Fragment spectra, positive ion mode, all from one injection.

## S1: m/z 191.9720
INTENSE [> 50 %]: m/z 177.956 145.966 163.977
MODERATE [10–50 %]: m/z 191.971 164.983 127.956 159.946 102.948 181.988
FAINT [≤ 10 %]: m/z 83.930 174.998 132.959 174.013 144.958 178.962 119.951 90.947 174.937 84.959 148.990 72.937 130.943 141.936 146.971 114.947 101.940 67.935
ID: Reads as inorganic or metal-containing ion. Elutes at 44 s.

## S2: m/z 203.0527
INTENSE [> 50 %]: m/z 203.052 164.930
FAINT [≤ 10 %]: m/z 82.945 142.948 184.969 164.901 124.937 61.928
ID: Reads as inorganic or metal-containing ion. Elutes at 35 s.

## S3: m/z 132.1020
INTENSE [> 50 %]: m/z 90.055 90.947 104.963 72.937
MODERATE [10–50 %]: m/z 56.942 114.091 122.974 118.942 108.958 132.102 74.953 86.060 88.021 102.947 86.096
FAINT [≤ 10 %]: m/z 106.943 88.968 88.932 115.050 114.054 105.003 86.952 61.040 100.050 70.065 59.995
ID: Reads as inorganic or metal-containing ion. Elutes at 44 s.

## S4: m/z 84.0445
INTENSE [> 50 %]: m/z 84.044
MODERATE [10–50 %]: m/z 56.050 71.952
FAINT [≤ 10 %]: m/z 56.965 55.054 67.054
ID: The ion is C4H6NO+. A better scan would help confirm this. Elutes at 43 s.

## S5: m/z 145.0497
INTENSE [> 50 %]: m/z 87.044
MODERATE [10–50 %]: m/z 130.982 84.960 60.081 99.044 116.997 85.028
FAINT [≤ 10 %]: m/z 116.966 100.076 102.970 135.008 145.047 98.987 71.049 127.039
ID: Ion formula probably C6H9O4+. Elutes at 42 s.

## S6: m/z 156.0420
INTENSE [> 50 %]: m/z 58.065 [C3H8N+ (loss of H3PO4)]
MODERATE [10–50 %]: m/z 110.071
ID: Ion C3H11NO4P+, likely [M+H]+ of C3H10NO4P; structure open. Likely class: Organic phosphoric acids and derivatives. Elutes at 37 s.
Chance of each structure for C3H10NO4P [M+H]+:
N-Methylethanolamine phosphate, CNCCOP(=O)(O)O, p=0.06
3-aminopropyl dihydrogen phosphate, NCCCOP(=O)(O)O, p=0.05
other, p=0.89

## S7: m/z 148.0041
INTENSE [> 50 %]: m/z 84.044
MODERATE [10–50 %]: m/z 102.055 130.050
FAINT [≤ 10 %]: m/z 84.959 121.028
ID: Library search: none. No confident formula. Elutes at 40 s.

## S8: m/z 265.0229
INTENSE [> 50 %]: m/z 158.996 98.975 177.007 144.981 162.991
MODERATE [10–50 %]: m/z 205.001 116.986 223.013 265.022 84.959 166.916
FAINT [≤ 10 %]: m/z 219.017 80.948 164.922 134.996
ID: Likely calcium adduct ion: CaC7H13O8+. Elutes at 43 s.

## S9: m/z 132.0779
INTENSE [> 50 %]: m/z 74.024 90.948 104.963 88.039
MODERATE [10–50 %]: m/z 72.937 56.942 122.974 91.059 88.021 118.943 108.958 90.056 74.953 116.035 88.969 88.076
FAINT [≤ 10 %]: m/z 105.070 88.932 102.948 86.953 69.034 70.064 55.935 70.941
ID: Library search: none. No confident formula. Elutes at 42 s.

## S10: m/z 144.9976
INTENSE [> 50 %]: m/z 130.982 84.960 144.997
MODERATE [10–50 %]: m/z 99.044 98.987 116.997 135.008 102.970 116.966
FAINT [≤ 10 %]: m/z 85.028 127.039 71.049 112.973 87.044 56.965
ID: Reads as inorganic or metal-containing ion. Elutes at 43 s.

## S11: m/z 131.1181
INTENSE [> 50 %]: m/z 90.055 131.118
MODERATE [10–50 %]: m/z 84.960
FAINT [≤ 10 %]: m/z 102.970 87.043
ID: Ion C6H15N2O+, likely [M+H]+ of C6H14N2O; structure open. Much of the strong signal is not assigned to this ion. Elutes at 42 s.

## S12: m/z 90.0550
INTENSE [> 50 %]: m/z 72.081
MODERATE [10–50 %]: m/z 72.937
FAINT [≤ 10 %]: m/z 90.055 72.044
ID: The ion is C3H8NO2+. Much of the strong signal is not assigned to this ion. Elutes at 39 s.

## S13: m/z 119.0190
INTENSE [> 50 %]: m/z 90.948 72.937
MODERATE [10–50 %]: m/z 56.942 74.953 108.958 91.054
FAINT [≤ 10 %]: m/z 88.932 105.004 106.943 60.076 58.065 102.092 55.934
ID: Reads as inorganic or metal-containing ion. Elutes at 44 s.

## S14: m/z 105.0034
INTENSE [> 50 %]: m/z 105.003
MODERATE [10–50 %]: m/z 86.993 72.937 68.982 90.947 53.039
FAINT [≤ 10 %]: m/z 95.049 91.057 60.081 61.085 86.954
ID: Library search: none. No confident formula. Precursor loses H2O to 86.993, 2 H2O to 68.982. Elutes at 41 s.

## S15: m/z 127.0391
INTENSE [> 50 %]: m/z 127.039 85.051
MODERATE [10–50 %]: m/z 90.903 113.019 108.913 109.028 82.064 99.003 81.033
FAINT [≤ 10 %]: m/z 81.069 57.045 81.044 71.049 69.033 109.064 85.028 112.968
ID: Ion formula probably C6H7O3+. Elutes at 42 s.

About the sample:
Organism: Mus musculus
Acquired on: Q Exactive HF
Study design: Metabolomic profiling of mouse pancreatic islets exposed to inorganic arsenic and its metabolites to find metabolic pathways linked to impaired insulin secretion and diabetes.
Material: pancreatic islets
Project: Metabolomics Workbench ST001314 - GNPS Metabolomic Profiles of Pancreatic b-Cells and Islets Exposed to Arsenic, Islets (part-II)
Tags: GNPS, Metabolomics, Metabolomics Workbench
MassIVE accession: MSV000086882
